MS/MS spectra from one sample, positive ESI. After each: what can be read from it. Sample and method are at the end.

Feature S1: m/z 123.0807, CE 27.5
**strong [40-100%]** 95.0861 [C7H11+ (loss of CO)] 67.0551 [C5H7+ (loss of C3H4O)] 123.0808 [C8H11O+ (precursor)] 95.0498 [C6H7O+ (loss of C2H4)] 81.0706 [C6H9+ (loss of C2H2O)]
**medium [10-40%]** 108.0574 [C7H8O+•] 55.0551 [C4H7+ (loss of C4H4O)] 93.0705 [C7H9+ (loss of CH2O)] 80.0502 79.0550 [C6H7+ (loss of C2H4O)]
Annotation: Likely formula C8H10O ([M+H]+, ion C8H11O+). Confidence 0.73.

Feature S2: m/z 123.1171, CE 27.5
**strong [40-100%]** 95.0498 81.0706 [C6H9+ (loss of C3H6)]
**medium [10-40%]** 67.0551 [C5H7+ (loss of C4H8)] 80.0502 95.0861 [C7H11+ (loss of C2H4)] 123.1171 [C9H15+ (precursor)] 79.0550 [C6H7+ (loss of C3H8)] 53.0395 [C4H5+ (loss of C5H10)] 96.0451
**weak [0-10%]** 100.0249
Annotation: Composition C9H15+; not identified further. Confidence 0.98.

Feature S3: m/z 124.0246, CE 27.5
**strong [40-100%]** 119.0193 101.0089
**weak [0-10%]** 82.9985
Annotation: Likely magnesium adduct ion: MgC4H6NO2+. Confidence 0.91.

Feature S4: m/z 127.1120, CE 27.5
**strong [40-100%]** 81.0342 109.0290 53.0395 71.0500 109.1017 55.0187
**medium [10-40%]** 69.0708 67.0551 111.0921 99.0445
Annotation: Mass differences fit H2O to 109.1017, C4H8 to 71.0500. Low-mass fragments fit 111.0921 C6H11N2+, 109.1017 C8H13+.

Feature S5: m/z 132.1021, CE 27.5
**strong [40-100%]** 86.0971 [C5H12N+ (loss of CH2O2)]
**medium [10-40%]** 90.9038
**weak [0-10%]** 132.1022 [C6H14NO2+ (precursor)] 69.0707 [C5H9+ (loss of CH5NO2)]
Annotation: Tentatively Isoleucine, CCC(C)C(N)C(=O)O or a related isomer (C6H13NO2, [M+H]+). Class: Carboxylic acids and derivatives. Confidence 0.52.
Possible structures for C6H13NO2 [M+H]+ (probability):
- Isoleucine, CCC(C)C(N)C(=O)O, p=52%
- Leucine, CC(C)CC(N)C(=O)O, p=9%
- Norleucine, CCCCC(N)C(=O)O, p=3%
- something else, p=36%

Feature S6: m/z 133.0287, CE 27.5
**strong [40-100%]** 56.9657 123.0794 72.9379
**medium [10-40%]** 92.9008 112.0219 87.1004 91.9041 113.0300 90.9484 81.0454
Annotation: No confident match or formula.

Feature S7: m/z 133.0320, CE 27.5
**strong [40-100%]** 87.0270 [C4H7S+ (loss of CH2O2)] 61.0116 [C2H5S+ (loss of C3H4O2)]
**medium [10-40%]** 133.0320 [C5H9O2S+ (precursor)] 58.9959 [C2H3S+ (loss of C3H6O2)] 74.0245 105.0704 85.0291 [C4H5O2+ (loss of CH4S)]
**weak [0-10%]** 85.0113 [C4H5S+ (loss of CH4O2)] 73.0292 [C3H5O2+ (loss of C2H4S)] 55.0187 [C3H3O+ (loss of C2H6OS)]
Annotation: Likely formula C5H8O2S ([M+H]+, ion C5H9O2S+). Confidence 0.90.
Possible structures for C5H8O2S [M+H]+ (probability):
- 3-methylsulfanyloxolan-2-one, CSC1CCOC1=O, p=42%
- something else, p=58%

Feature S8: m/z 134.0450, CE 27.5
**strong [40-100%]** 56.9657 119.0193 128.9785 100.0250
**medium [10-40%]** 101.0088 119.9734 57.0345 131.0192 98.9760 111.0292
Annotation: Unassigned.

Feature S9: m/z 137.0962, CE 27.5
**strong [40-100%]** 122.0366 94.0419 [C6H6O+•] 122.0729 [C8H10O+•]
**medium [10-40%]** 137.0961 [C9H13O+ (precursor)] 67.0551 [C5H7+ (loss of C4H6O)] 109.1016 [C8H13+ (loss of CO)] 91.0549 [C7H7+ (loss of C2H6O)] 107.0496 [C7H7O+ (loss of C2H6)] 66.0473 81.0706 [C6H9+ (loss of C3H4O)]
Annotation: Likely formula C9H12O ([M+H]+, ion C9H13O+). Confidence 0.96.
Possible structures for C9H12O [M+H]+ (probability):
- Mesitol, Cc1cc(C)c(O)c(C)c1, p=40%
- 2,4,4-trimethylcyclohexa-2,5-dien-1-one, CC1=CC(C)(C)C=CC1=O, p=20%
- 2,3,6-Trimethylphenol, Cc1ccc(C)c(O)c1C, p=6%
- 3,4,5-trimethylphenol, Cc1cc(O)cc(C)c1C, p=5%
- 2,3,5-trimethylphenol, Cc1cc(C)c(C)c(O)c1, p=4%
- something else, p=25%

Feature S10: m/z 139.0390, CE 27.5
**strong [40-100%]** 139.0391 [C7H7O3+ (precursor)]
**medium [10-40%]** 111.0445 [C6H7O2+ (loss of CO)] 65.0394 [C5H5+ (loss of C2H2O3)] 68.9980 [C3HO2+ (loss of C4H6O)] 83.0499 [C5H7O+ (loss of C2O2)] 93.0341 [C6H5O+ (loss of CH2O2)]
**weak [0-10%]** 98.9759 55.0188 [C3H3O+ (loss of C4H4O2)] 97.0290 [C5H5O2+ (loss of C2H2O)] 67.0550 [C5H7+ (loss of C2O3)]
Annotation: Likely formula C7H6O3 ([M+H]+, ion C7H7O3+). Confidence 0.84.
Possible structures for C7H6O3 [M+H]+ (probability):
- 3,6-dihydroxycyclohepta-2,4,6-trien-1-one, O=c1cc(O)ccc(O)c1, p=13%
- 6-methyl-4-oxopyran-2-carbaldehyde, Cc1cc(=O)cc(C=O)o1, p=10%
- 2-ethenyl-3-hydroxypyran-4-one, C=Cc1occc(=O)c1O, p=6%
- 3-ethenyl-4-hydroxypyran-2-one, C=Cc1c(O)ccoc1=O, p=4%
- something else, p=67%

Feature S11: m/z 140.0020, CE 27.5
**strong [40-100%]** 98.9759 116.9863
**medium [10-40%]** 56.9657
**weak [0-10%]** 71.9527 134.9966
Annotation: Reads as inorganic or metal-containing ion. Confidence 0.65.

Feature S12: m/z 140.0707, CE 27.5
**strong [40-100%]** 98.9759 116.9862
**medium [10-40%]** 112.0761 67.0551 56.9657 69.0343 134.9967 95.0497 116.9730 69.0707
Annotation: Composition C7H10NO2+; not identified further. Much of the strong signal is not assigned to this ion.

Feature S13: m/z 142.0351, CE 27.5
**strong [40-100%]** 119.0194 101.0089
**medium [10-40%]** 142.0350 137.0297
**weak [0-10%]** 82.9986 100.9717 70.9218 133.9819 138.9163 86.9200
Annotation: Likely magnesium adduct ion: MgC4H8NO3+. Confidence 0.95.

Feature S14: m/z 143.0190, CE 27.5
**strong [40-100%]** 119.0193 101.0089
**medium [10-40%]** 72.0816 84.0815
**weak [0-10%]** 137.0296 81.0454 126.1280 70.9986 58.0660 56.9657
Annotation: Likely magnesium adduct ion: MgC4H7O4+. Confidence 0.52.

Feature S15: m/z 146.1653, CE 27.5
**strong [40-100%]** 72.0816 [C4H10N+ (piece *CCCCN)]
**medium [10-40%]** 112.1125 84.0815 56.9657 91.0548 119.0494
**weak [0-10%]** 58.0661 [C3H8N+ (loss of C4H12N2)] 98.9759 107.0496
Annotation: Likely spermidine, NCCCCNCCCN (C7H19N3, [M+H]+). Class: Organonitrogen compounds. Confidence 0.87.
Possible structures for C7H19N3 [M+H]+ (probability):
- spermidine, NCCCCNCCCN, p=87%
- something else, p=13%

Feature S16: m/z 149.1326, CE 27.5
**strong [40-100%]** 121.0288 93.0705 [C7H9+ (loss of C4H8)] 65.0395 [C5H5+ (loss of C6H12)] 107.0860 [C8H11+ (loss of C3H6)]
**medium [10-40%]** 121.0399 81.0707 [C6H9+ (loss of C5H8)] 149.1326 [C11H17+ (precursor)] 91.0548 [C7H7+ (loss of C4H10)] 79.0550 [C6H7+ (loss of C5H10)] 121.1016 [C9H13+ (loss of C2H4)]
Annotation: Composition C11H17+; not identified further. Confidence 1.00.

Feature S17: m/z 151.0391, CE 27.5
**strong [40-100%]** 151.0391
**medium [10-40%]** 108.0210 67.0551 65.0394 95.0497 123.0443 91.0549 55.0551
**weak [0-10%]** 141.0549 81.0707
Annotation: Mass differences fit CO to 123.0443, C3H2O3 to 65.0394. Low-mass fragments fit 123.0443 C7H7O2+, 95.0497 C6H7O+, 91.0549 C7H7+.

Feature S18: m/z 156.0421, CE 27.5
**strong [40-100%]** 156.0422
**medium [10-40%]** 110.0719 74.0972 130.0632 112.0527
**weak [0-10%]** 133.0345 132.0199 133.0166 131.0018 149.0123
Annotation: Mass differences fit CO2 to 112.0527.

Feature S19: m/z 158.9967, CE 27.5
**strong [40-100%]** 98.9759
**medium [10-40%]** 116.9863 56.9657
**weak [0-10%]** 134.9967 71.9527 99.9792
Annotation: Reads as inorganic or metal-containing ion. Confidence 0.80.

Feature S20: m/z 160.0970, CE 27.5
**strong [40-100%]** 96.0814 [C6H10N+ (loss of CH2O2 + H2O)] 116.0475 114.0917 [C6H12NO+ (loss of CH2O2)] 160.0970 [C7H14NO3+ (precursor)]
**medium [10-40%]** 69.0707 [C5H9+ (loss of C2H5NO3)] 55.0551 [C4H7+ (loss of C3H7NO3)] 142.0864 [C7H12NO2+ (loss of H2O)] 119.0193
**weak [0-10%]** 87.0447 [C4H7O2+ (loss of C3H7NO)] 70.0659 [C4H8N+ (loss of C3H6O3)]
Annotation: Likely formula C7H13NO3 ([M+H]+, ion C7H14NO3+). Confidence 0.87.

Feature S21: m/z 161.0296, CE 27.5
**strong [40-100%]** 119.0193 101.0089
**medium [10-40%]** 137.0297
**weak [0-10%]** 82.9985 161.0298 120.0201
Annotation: Likely magnesium adduct ion: MgC4H9O5+. Confidence 0.83.

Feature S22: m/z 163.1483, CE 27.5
**strong [40-100%]** 131.0494 103.0547 121.1015 [C9H13+ (loss of C3H6)] 107.0860 [C8H11+ (loss of C4H8)]
**medium [10-40%]** 135.0443 133.0286 93.0705 [C7H9+ (loss of C5H10)] 69.0707 [C5H9+ (loss of C7H10)] 163.1482 [C12H19+ (precursor)] 79.0549 [C6H7+ (loss of C6H12)]
Annotation: Composition C12H19+; not identified further. Confidence 1.00.

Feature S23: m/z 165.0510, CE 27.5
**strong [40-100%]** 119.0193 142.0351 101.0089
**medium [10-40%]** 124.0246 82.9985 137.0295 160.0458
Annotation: Likely magnesium adduct ion: MgC6H9N2O2+. Confidence 0.65.

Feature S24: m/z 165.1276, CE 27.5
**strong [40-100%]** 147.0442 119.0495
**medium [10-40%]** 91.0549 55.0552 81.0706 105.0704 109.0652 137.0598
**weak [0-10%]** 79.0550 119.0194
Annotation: Composition C11H17O+; not identified further. Much of the strong signal is not assigned to this ion.

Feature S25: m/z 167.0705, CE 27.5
**strong [40-100%]** 167.0705 [C9H11O3+ (precursor)]
**medium [10-40%]** 93.0705 [C7H9+ (loss of C2H2O3)] 79.0550 [C6H7+ (loss of C3H4O3)] 121.0651 [C8H9O+ (loss of CH2O2)] 91.0549 [C7H7+ (loss of C2H4O3)] 149.0600 [C9H9O2+ (loss of H2O)]
**weak [0-10%]** 123.0444 [C7H7O2+ (loss of C2H4O)] 53.0395 [C4H5+ (loss of C5H6O3)] 121.0289 [C7H5O2+ (loss of C2H6O)] 81.0706 [C6H9+ (loss of C3H2O3)]
Annotation: Likely formula C9H10O3 ([M+H]+, ion C9H11O3+). Confidence 0.80.

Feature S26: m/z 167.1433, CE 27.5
**strong [40-100%]** 123.0444 78.0472 [C6H6+•] 95.0861 [C7H11+ (loss of C4H8O)] 107.0860 [C8H11+ (loss of C3H8O)] 79.0550 [C6H7+ (loss of C5H12O)] 93.0704 [C7H9+ (loss of C4H10O)]
**medium [10-40%]** 124.0522 81.0706 [C6H9+ (loss of C5H10O)] 121.1015 [C9H13+ (loss of C2H6O)] 106.0418
Annotation: Likely formula C11H18O ([M+H]+, ion C11H19O+). Confidence 0.96.
Possible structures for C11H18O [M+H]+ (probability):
- 2-(4-methylcyclohex-3-en-1-yl)but-3-en-2-ol, C=CC(C)(O)C1CC=C(C)CC1, p=25%
- Nopol, CC1(C)C2CC=C(CCO)C1C2, p=5%
- something else, p=70%

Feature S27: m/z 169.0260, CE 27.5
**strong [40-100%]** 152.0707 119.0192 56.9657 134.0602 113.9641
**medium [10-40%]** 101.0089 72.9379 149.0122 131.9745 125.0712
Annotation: No confident match or formula.

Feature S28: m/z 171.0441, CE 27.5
**strong [40-100%]** 161.0598 115.0546 [C9H7+ (loss of C2O2)] 143.0493 [C10H7O+ (loss of CO)] 171.0440 [C11H7O2+ (precursor)]
**weak [0-10%]** 133.0285 [C8H5O2+ (loss of C3H2)]
Annotation: Composition C11H7O2+; not identified further. Confidence 0.99.
Possible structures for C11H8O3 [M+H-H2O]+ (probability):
- Not named, CC1=C(O)C(=O)c2ccccc2C1=O, p=6%
- Plumbagin, CC1=CC(=O)c2c(O)cccc2C1=O, p=4%
- something else, p=90%

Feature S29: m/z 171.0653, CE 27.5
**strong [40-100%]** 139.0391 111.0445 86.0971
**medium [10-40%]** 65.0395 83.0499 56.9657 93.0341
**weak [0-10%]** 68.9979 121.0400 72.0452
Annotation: Mass differences fit CH4O to 139.0391, C2H4O2 to 111.0445. Low-mass fragments fit 139.0391 C7H7O3+, 111.0445 C6H7O2+, 93.0341 C6H5O+, 83.0499 C5H7O+.

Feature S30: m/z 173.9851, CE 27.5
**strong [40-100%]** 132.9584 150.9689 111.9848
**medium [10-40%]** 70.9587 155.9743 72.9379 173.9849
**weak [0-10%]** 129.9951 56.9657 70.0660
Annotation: Reads as inorganic or metal-containing ion. Confidence 0.80.

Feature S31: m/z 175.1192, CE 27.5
**strong [40-100%]** 70.0659 [C4H8N+ (loss of C2H7N3O2)]
**medium [10-40%]** 60.0565 116.0710 [C5H10NO2+ (loss of CH5N3)] 175.1192 [C6H15N4O2+ (precursor)] 130.0976 [C5H12N3O+ (loss of CH3NO)] 133.0347 72.0816 [C4H10N+ (loss of C2H5N3O2)]
**weak [0-10%]** 158.0925 [C6H12N3O2+ (loss of NH3)] 132.9584 119.0193
Annotation: Tentatively Arginine, NC(N)=NCCCC(N)C(=O)O (C6H14N4O2, [M+H]+). Confidence 0.52.
Possible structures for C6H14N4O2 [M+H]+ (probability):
- Arginine, NC(N)=NCCCC(N)C(=O)O, p=52%
- something else, p=48%

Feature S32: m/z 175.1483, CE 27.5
**strong [40-100%]** 175.1484 [C13H19+ (precursor)] 98.9847 133.1014 [C10H13+ (loss of C3H6)]
**medium [10-40%]** 93.0705 [C7H9+ (loss of C6H10)] 81.0706 [C6H9+ (loss of C7H10)] 119.0859 [C9H11+ (loss of C4H8)] 91.0549 [C7H7+ (loss of C6H12)] 105.0704 [C8H9+ (loss of C5H10)] 95.0862 [C7H11+ (loss of C6H8)] 79.0550 [C6H7+ (loss of C7H12)]
Annotation: Composition C13H19+; not identified further. Confidence 0.98.
Possible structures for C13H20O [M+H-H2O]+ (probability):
- Ionone, CC(=O)C=CC1C(C)=CCCC1(C)C, p=10%
- 2,4,7-Tridecatrienal, CCCCCC=CCC=CC=CC=O, p=6%
- CCC=CC=CC=CC=CC(O)CC (in silico), p=4%
- 6-prop-1-en-2-yl-2,3,4,4a,5,6,7,8-octahydronaphthalen-2-ol, C=C(C)C1CCC2=CC(O)CCC2C1, p=4%
- C=CC=CCC(O)C=CC=CCCC (in silico), p=3%
- something else, p=73%

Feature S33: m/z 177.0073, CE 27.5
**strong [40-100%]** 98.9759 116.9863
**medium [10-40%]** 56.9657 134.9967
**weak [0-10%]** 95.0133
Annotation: Likely calcium adduct ion: CaC4H9O5+. Confidence 0.76.

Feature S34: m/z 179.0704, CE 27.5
**strong [40-100%]** 147.0442 [C9H7O2+ (loss of CH4O)] 119.0495 [C8H7O+ (loss of C2H4O2)] 91.0549 [C7H7+ (loss of C3H4O3)]
**medium [10-40%]** 179.0703 [C10H11O3+ (precursor)] 137.0599 [C8H9O2+ (loss of C2H2O)]
**weak [0-10%]** 151.0756 [C9H11O2+ (loss of CO)]
Annotation: Tentatively Methyl 4-hydroxycinnamate, COC(=O)C=Cc1ccc(O)cc1 (C10H10O3, [M+H]+). Confidence 0.68.
Possible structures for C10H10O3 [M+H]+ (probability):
- Methyl 4-hydroxycinnamate, COC(=O)C=Cc1ccc(O)cc1, p=68%
- something else, p=32%

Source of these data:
Study organism: Arundina graminifolia
MS platform: Q Exactive
Data set: Reference metabolome of Arundina graminifolia, several tissues, redundant spectra removed
